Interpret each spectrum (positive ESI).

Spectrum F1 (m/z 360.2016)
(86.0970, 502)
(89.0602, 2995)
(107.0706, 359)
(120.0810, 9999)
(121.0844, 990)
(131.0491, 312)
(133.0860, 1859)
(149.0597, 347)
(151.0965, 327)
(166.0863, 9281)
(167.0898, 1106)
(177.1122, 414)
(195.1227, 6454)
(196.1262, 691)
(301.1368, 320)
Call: Candidate ion formulas, none certain: C17H30NO7+, score 0.78. Under C17H30NO7+: fragments: 195.1227 C8H19O5+, 177.1122 C8H17O4+, 166.0863 C9H12NO2+, 133.0860 C6H13O3+, 89.0602 C4H9O2+. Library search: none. Eluted at 0.6 min.

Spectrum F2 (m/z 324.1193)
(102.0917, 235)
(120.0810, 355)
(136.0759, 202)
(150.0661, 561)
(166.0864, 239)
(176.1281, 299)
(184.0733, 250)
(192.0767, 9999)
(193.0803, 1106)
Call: Mass differences fit C5H8O4 to 192.0767. Candidate ion formulas, none certain: C14H18N3O6+, score 0.80. If right, neutral C14H17N3O6, [M+H]+. Under C14H18N3O6+: assigned ions: 192.0767 C9H10N3O2+, 150.0661 C7H8N3O+. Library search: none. Eluted at 0.6 min.

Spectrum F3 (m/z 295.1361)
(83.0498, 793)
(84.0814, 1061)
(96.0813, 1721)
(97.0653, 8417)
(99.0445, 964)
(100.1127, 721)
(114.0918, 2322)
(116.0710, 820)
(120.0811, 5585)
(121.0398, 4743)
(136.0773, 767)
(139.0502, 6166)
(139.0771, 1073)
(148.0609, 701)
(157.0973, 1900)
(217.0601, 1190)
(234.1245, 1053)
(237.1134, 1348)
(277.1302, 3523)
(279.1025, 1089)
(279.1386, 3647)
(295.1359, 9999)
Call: Small ions: 157.0973 C7H13N2O2+, 139.0502 C6H7N2O2+, 116.0710 C5H10NO2+, 114.0918 C6H12NO+, 99.0445 C5H7O2+, 97.0653 C6H9O+, 84.0814 C5H10N+, 83.0498 C5H7O+. No formula scored well. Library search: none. Eluted at 0.7 min.

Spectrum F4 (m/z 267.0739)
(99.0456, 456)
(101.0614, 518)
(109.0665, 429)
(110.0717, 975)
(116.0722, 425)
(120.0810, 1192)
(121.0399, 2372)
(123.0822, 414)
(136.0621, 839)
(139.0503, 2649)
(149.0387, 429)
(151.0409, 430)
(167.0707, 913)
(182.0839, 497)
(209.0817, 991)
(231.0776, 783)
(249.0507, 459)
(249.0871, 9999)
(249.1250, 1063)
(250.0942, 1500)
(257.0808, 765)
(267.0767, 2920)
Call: Ion formula C10H16KN2O4+; adduct and structure open. Another ion of the same compound would help confirm this. Eluted at 0.8 min.

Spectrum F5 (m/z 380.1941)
(84.0457, 782)
(86.0971, 1479) C5H12N+
(95.0618, 478)
(106.0509, 293)
(110.0716, 7245) C5H8N3+
(120.0810, 2309) C8H10N+
(121.0408, 267)
(129.1035, 260)
(136.0758, 1340) C8H10NO+
(139.0518, 513)
(140.0702, 671) C7H10NO2+
(156.0769, 9999) C6H10N3O2+
(157.0821, 723)
(166.0865, 1622) C9H12NO2+
(182.0838, 573)
(197.1290, 1095) C10H17N2O2+
(251.1029, 435) C12H15N2O4+
(297.1487, 234)
(331.1444, 233)
(362.1845, 256)
(380.1924, 5883) C17H26N5O5+ precursor
Call: Best ion formula, uncertain: C17H26N5O5+. (p = 0.61). Eluted at 0.8 min.
Ranked candidates for C17H25N5O5 [M+H]+: CCC(C)C(NC(=O)C1CCC(=O)N1)C(=O)NC(Cc1cnc[nH]1)C(=O)O (in silico) 0.12 | not listed 0.88

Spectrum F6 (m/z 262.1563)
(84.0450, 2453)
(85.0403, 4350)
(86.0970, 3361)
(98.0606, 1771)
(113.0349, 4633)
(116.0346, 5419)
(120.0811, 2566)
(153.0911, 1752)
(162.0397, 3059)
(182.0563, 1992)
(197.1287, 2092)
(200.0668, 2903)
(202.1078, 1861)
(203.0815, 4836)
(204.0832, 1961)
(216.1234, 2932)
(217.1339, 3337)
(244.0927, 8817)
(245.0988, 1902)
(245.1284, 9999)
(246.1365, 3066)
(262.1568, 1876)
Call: Small ions: 120.0811 C8H10N+, 113.0349 C4H5N2O2+, 98.0606 C5H8NO+, 86.0970 C5H12N+, 85.0403 C3H5N2O+, 84.0450 C4H6NO+. Often a marker: 120.0811 (phenylalanine immonium), 86.0970 (leucine or isoleucine immonium), 84.0450 (glutamate or glutamine fragment); isomers are possible. No formula scored well. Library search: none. Eluted at 0.6 min.

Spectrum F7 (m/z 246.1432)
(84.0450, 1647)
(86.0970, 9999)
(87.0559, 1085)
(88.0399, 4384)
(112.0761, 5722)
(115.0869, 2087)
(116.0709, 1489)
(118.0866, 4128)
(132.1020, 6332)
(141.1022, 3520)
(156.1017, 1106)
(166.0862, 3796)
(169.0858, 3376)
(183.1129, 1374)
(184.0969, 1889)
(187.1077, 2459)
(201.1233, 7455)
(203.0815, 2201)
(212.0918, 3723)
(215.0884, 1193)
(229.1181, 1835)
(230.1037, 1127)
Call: Mass differences fit NH3 to 229.1181, CH3NO to 201.1233. Small ions: 132.1020 C6H14NO2+, 118.0866 C5H12NO2+, 116.0709 C5H10NO2+, 115.0869 C5H11N2O+, 112.0761 C6H10NO+, 86.0970 C5H12N+. Often a marker: 86.0970 (leucine or isoleucine immonium); isomers are possible. No formula scored well. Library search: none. Eluted at 0.6 min.

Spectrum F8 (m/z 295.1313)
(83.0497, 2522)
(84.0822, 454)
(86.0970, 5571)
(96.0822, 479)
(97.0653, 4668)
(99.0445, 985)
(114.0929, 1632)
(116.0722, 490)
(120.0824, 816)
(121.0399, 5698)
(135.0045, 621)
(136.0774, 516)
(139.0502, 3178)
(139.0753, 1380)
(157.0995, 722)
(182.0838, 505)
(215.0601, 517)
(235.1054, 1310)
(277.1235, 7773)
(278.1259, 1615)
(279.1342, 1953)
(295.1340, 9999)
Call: Small ions: 99.0445 C5H7O2+, 97.0653 C6H9O+, 86.0970 C5H12N+, 83.0497 C5H7O+. Often a marker: 86.0970 (leucine or isoleucine immonium); isomers are possible. No formula scored well. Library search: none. Eluted at 0.9 min.

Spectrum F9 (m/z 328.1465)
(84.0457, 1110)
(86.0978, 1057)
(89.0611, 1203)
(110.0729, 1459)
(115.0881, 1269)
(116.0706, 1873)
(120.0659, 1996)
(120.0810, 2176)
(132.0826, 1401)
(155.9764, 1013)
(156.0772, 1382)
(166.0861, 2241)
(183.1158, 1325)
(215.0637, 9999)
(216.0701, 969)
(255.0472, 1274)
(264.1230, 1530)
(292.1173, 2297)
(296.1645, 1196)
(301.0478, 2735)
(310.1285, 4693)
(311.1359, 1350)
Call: Small ions: 156.0772 C6H10N3O2+, 120.0810 C8H10N+, 120.0659 C4H10NO3+, 116.0706 C5H10NO2+. Often a marker: 120.0810 (phenylalanine immonium); isomers are possible. No formula scored well. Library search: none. Eluted at 0.8 min.

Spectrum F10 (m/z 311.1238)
(84.0822, 1020)
(86.0978, 1338)
(91.0549, 2380) C7H7+
(109.0665, 1161)
(110.0716, 4255)
(120.0811, 1610) C8H10N+
(121.0399, 5424) C6H5N2O+
(129.1039, 986)
(136.0759, 2639) C8H10NO+
(137.0614, 1301)
(139.0503, 6630) C6H7N2O2+
(151.0406, 1004)
(156.0790, 3979)
(165.0546, 1966) C9H9O3+
(180.0906, 1226) C9H12N2O2+•
(182.0834, 1142) C12H10N2+•
(203.0258, 1090)
(266.1550, 1449)
(293.1126, 6752) C14H17N2O5+
(294.1211, 1376) C14H18N2O5+•
(295.1303, 1371)
(311.1231, 9999) C14H19N2O6+ precursor
Call: Likely formula C14H18N2O6 ([M+H]+, ion C14H19N2O6+). This scan alone may not settle the call. (p = 0.74). Eluted at 0.9 min.

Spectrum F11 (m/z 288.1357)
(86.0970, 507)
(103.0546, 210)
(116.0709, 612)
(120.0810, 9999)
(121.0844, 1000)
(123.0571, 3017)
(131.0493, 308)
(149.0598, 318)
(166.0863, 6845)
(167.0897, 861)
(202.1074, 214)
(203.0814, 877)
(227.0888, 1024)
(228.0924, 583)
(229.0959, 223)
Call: Small ions: 120.0810 C8H10N+, 116.0709 C5H10NO2+, 86.0970 C5H12N+. Often a marker: 120.0810 (phenylalanine immonium); isomers are possible. No formula scored well. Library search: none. Eluted at 0.6 min.

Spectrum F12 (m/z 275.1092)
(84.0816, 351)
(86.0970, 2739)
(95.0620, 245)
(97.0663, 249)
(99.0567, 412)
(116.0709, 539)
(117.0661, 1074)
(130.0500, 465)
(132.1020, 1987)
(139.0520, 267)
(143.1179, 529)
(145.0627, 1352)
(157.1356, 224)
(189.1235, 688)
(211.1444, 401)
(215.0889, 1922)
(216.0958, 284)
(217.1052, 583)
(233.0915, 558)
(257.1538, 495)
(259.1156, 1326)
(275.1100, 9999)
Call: Mass differences fit C2H4O2 to 215.0889. No formula scored well. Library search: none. Eluted at 0.7 min.

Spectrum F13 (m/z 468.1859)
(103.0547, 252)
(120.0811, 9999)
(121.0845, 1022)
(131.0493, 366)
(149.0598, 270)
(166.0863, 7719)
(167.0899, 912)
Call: Small ions: 120.0811 C8H10N+. Often a marker: 120.0811 (phenylalanine immonium); isomers are possible. No formula scored well. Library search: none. Eluted at 0.6 min.

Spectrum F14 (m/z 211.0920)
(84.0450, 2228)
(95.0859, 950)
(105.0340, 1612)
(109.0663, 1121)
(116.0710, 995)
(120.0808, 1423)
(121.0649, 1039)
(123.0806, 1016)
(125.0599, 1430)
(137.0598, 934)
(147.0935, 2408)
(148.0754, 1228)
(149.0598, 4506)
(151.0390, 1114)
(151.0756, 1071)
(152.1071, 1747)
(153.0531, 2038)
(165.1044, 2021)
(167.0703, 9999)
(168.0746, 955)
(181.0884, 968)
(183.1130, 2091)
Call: Small ions: 152.1071 C9H14NO+, 121.0649 C8H9O+, 95.0859 C7H11+, 84.0450 C4H6NO+. Often a marker: 84.0450 (glutamate or glutamine fragment); isomers are possible. No formula scored well. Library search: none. Eluted at 0.8 min.

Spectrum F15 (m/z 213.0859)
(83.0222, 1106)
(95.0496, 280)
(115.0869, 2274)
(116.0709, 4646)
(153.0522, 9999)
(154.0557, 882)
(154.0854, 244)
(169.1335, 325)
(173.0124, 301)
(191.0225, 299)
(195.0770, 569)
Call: Small ions: 116.0709 C5H10NO2+, 115.0869 C5H11N2O+. No formula scored well. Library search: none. Eluted at 0.6 min.

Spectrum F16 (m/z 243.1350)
(81.0705, 1634) C6H9+
(84.0450, 6464) C4H6NO+
(84.0822, 2522)
(85.0654, 1185) C5H9O+
(86.0970, 9999) C5H12N+
(95.0507, 1393)
(99.0456, 1361)
(102.0918, 7660) C5H12NO+
(109.0664, 1642)
(115.0870, 1694) C5H11N2O+
(123.0807, 1190)
(123.1171, 2715) C9H15+
(127.0757, 1522) C7H11O2+
(129.0676, 1166)
(129.1040, 1371)
(132.1021, 5278) C6H14NO2+
(165.0912, 1393) C10H13O2+
(184.0996, 1405)
(193.1417, 2103)
(197.1286, 6083) C10H17N2O2+
(225.1635, 1629)
(226.1113, 1427)
Call: Best ion formula, uncertain: C11H19N2O4+. This scan alone may not settle the call. (p = 0.59). Eluted at 0.7 min.

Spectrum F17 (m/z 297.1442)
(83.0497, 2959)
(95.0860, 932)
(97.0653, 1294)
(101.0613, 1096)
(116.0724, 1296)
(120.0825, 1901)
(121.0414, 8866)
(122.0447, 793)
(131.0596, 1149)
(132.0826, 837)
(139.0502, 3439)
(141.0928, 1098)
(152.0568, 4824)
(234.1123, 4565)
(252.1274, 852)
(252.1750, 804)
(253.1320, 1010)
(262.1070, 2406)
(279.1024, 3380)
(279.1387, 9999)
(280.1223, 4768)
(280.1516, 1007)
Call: Mass differences fit H2O + NH3 to 262.1070. Small ions: 139.0502 C6H7N2O2+, 97.0653 C6H9O+, 95.0860 C7H11+, 83.0497 C5H7O+. No formula scored well. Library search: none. Eluted at 0.8 min.

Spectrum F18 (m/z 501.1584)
(86.0975, 80)
(91.9258, 82)
(129.1025, 77)
(137.0613, 269)
(140.0699, 93)
(183.1150, 84)
(206.0585, 416) C11H10O4+•
(207.0644, 87)
(229.0722, 104) C10H13O6+
(250.1521, 865)
(251.1047, 346)
(273.0861, 151)
(275.1022, 94)
(317.0838, 1669) C11H18NaO9+
(318.0939, 456)
(341.0845, 85) C13H18NaO9+
(369.1221, 274)
(415.4913, 71)
(426.4072, 73)
(445.9424, 84)
(501.1579, 9999) C20H30NaO13+ precursor
Call: Likely formula C20H30O13 ([M+Na]+, ion C20H30NaO13+). This scan alone may not settle the call. (p = 0.90). Eluted at 0.8 min.

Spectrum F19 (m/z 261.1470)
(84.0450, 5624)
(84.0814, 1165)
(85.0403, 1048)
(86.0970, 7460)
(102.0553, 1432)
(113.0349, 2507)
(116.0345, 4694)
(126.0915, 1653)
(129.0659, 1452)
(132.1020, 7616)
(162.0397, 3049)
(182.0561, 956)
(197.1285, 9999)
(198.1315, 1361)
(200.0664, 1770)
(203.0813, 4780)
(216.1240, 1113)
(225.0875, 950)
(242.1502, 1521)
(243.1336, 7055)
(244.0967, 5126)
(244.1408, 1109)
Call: Small ions: 126.0915 C7H12NO+, 86.0970 C5H12N+, 85.0403 C3H5N2O+, 84.0814 C5H10N+, 84.0450 C4H6NO+. Often a marker: 86.0970 (leucine or isoleucine immonium), 84.0450 (glutamate or glutamine fragment); isomers are possible. No formula scored well. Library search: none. Eluted at 0.7 min.

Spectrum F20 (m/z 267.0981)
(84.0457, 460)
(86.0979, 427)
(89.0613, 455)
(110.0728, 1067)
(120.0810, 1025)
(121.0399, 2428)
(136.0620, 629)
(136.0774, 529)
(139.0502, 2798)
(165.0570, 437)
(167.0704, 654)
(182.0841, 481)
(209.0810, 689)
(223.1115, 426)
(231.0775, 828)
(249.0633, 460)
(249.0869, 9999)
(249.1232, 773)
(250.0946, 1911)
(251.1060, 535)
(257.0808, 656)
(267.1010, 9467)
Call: Mass differences fit C6H10O4 to 121.0399. Candidate ion formulas, none certain: C12H15N2O5+, score 0.71. If right, neutral C12H14N2O5, [M+H]+. Under C12H15N2O5+: assigned ions: 249.0869 C12H13N2O4+, 231.0775 C12H11N2O3+, 209.0810 C11H13O4+, 167.0704 C9H11O3+, 139.0502 C6H7N2O2+, 121.0399 C6H5N2O+, 120.0810 C8H10N+. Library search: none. Eluted at 0.7 min.

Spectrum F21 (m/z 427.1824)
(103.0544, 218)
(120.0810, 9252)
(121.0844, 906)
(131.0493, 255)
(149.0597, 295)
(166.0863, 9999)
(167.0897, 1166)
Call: Small ions: 120.0810 C8H10N+. Often a marker: 120.0810 (phenylalanine immonium); isomers are possible. Candidate ion formulas, none certain: C18H27N4O8+, score 0.25. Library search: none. Eluted at 0.6 min.

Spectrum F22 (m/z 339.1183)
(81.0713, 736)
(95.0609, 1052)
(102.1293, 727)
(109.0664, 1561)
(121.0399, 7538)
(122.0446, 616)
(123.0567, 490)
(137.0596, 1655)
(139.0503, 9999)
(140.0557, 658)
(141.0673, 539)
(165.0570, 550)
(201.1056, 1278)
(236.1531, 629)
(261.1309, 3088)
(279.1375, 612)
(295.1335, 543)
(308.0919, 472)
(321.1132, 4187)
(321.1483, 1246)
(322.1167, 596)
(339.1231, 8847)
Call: Small ions: 139.0503 C6H7N2O2+, 95.0609 C5H7N2+. No formula scored well. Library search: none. Eluted at 0.8 min.

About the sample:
Species: Homo sapiens
Acquired on: Q Exactive
Preparation in this study: Swabs extracted in solvent and analysed by LC-MS/MS on a Q Exactive.
This injection: area: left; material: skin swab
Title: MS Group 3 through 3
MassIVE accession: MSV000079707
